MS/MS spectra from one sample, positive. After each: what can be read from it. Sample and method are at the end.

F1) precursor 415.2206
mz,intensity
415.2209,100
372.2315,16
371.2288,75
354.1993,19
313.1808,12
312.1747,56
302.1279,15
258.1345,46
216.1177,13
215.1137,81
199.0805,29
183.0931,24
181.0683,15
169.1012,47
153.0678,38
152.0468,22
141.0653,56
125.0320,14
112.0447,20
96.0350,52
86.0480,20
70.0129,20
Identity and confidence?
Mass differences fit CO2 to 371.2288. Fragments with one fitting formula: 169.1012 C13H13+. RT = 1.6 min

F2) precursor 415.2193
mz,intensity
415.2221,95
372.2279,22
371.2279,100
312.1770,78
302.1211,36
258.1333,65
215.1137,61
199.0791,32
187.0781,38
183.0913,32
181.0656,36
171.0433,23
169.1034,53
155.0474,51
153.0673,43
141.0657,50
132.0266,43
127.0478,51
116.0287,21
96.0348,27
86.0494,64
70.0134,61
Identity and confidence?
Mass differences fit CO2 to 371.2279. RT = 1.1 min

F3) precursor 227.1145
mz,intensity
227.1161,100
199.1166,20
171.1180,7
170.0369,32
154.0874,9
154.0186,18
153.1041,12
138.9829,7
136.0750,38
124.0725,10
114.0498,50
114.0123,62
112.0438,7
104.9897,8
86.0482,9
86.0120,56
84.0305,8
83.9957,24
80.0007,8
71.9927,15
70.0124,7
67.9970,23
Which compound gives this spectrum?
Fragments with one fitting formula: 154.0874 C8H12NO2+. RT = 2.2 min

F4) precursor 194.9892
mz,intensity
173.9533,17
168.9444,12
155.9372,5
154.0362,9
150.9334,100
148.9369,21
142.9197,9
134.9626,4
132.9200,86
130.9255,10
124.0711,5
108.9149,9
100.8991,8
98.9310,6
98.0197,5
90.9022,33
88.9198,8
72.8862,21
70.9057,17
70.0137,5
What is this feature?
Likely inorganic or metal-containing ion. RT = 1.6 min

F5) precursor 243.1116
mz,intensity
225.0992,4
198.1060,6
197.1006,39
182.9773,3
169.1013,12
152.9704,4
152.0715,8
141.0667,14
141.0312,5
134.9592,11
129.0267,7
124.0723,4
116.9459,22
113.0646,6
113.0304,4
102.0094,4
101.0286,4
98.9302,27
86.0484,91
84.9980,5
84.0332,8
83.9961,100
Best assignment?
Fragments with one fitting formula: 169.1013 C13H13+, 152.0715 C8H10NO2+. RT = 2.3 min

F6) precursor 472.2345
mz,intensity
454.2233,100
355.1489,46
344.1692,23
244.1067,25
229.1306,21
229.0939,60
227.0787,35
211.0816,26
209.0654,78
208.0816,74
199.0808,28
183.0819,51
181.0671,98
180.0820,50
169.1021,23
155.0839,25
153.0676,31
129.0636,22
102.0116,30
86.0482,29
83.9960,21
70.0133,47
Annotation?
Mass differences fit H2O to 454.2233. Fragments with one fitting formula: 169.1021 C13H13+. RT = 1.2 min

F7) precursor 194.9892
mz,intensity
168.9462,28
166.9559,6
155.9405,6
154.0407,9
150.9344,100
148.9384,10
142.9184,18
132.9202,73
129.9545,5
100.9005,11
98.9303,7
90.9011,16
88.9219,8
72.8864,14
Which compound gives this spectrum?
Likely inorganic or metal-containing ion. RT = 1.5 min

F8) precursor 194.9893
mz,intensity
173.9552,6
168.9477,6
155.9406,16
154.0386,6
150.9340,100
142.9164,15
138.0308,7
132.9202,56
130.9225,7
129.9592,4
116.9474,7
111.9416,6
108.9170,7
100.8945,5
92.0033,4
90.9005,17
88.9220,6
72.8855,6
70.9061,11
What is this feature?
Likely inorganic or metal-containing ion. RT = 2.0 min

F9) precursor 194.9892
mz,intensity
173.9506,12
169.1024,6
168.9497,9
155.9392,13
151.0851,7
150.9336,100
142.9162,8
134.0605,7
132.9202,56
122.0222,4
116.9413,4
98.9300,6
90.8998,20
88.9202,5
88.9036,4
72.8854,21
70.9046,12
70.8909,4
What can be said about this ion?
Likely inorganic or metal-containing ion. RT = 1.4 min

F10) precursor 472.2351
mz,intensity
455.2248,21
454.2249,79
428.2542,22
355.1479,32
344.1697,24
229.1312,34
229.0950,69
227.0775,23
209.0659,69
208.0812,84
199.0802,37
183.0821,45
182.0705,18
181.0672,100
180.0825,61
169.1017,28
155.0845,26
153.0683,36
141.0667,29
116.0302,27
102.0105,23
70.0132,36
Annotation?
Mass differences fit H2O to 454.2249. Fragments with one fitting formula: 169.1017 C13H13+. RT = 1.1 min

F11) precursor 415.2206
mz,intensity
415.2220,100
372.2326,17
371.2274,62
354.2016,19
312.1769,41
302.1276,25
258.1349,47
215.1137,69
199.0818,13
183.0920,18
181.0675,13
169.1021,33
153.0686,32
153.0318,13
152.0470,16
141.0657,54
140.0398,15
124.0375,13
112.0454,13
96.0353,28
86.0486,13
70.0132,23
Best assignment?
Mass differences fit CO2 to 371.2274. Fragments with one fitting formula: 169.1021 C13H13+. RT = 1.5 min

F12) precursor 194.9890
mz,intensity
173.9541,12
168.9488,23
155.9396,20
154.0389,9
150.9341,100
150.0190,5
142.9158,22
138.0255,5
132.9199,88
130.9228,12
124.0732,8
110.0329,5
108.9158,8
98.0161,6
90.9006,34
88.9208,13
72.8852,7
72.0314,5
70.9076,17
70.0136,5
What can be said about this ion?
Likely inorganic or metal-containing ion. RT = 1.8 min

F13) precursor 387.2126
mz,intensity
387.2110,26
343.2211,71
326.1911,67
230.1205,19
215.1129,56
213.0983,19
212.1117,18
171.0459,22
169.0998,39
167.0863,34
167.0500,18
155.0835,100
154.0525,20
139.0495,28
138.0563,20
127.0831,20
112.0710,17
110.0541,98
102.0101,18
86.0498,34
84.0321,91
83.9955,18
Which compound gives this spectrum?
Mass differences fit CO2 to 343.2211. RT = 1.1 min

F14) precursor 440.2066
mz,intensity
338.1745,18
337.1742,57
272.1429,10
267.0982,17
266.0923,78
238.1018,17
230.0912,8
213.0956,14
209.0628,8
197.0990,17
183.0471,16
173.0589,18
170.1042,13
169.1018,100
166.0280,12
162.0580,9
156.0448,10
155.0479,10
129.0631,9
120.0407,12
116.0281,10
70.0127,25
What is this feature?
Fragments with one fitting formula: 169.1018 C13H13+. RT = 1.8 min

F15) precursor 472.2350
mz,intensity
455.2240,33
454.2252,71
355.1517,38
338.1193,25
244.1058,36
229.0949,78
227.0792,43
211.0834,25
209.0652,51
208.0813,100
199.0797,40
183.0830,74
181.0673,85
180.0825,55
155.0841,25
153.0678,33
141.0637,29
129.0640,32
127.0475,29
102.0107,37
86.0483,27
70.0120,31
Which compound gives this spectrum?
Mass differences fit H2O to 454.2252. RT = 1.3 min

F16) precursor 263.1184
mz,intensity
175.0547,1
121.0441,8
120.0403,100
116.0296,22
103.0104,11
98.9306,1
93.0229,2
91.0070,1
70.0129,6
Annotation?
Ranked ion formulas (unconfirmed): C9H19N4O3S+ (75% of fragment height). RT = 2.3 min

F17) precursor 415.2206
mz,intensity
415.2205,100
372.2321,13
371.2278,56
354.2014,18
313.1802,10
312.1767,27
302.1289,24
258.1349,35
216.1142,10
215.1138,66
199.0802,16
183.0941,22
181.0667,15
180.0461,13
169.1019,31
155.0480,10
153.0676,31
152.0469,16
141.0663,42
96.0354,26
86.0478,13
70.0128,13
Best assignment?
Mass differences fit CO2 to 371.2278. Fragments with one fitting formula: 169.1019 C13H13+. RT = 1.5 min

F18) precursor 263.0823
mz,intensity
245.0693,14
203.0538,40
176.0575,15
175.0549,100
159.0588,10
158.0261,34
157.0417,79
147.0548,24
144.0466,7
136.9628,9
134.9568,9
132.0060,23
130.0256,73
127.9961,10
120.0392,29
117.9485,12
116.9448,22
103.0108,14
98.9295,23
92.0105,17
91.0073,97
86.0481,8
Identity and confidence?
Ranked ion formulas (unconfirmed): C8H15N4O4S+ (64% of fragment height). RT = 1.9 min

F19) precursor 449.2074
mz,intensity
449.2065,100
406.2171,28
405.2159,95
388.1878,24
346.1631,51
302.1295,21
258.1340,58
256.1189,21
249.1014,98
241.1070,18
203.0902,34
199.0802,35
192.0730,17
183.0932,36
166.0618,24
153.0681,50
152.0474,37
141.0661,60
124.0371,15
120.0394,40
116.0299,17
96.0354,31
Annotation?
Mass differences fit CO2 to 405.2159. Ranked ion formulas (unconfirmed): C18H33N4O7S+ (91% of fragment height). RT = 1.9 min

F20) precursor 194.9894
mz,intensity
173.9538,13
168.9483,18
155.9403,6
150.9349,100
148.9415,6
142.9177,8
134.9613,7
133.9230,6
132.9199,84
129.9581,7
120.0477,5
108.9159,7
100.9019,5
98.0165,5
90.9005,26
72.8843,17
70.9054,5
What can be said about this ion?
Likely inorganic or metal-containing ion. RT = 1.6 min

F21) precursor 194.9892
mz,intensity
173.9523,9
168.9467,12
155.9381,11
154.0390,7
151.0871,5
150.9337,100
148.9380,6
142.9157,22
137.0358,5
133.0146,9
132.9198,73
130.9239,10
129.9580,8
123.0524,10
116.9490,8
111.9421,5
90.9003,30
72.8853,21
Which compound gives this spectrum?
Likely inorganic or metal-containing ion. RT = 1.3 min

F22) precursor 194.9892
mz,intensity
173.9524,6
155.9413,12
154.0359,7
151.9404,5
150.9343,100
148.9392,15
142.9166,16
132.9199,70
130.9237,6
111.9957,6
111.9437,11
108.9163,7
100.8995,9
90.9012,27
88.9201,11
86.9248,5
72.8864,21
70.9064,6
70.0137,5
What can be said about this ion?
Likely inorganic or metal-containing ion. RT = 1.8 min

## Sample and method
Sample origin: Xenorhabdus hominickii
MS platform: impact HD
Preparation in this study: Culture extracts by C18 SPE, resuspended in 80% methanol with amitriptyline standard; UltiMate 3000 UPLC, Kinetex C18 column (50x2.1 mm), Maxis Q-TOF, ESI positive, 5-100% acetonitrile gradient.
This injection: extract: water; strain: DSM 17903; setting: growth temperature 28 C; medium: DSMZ medium 1
Title: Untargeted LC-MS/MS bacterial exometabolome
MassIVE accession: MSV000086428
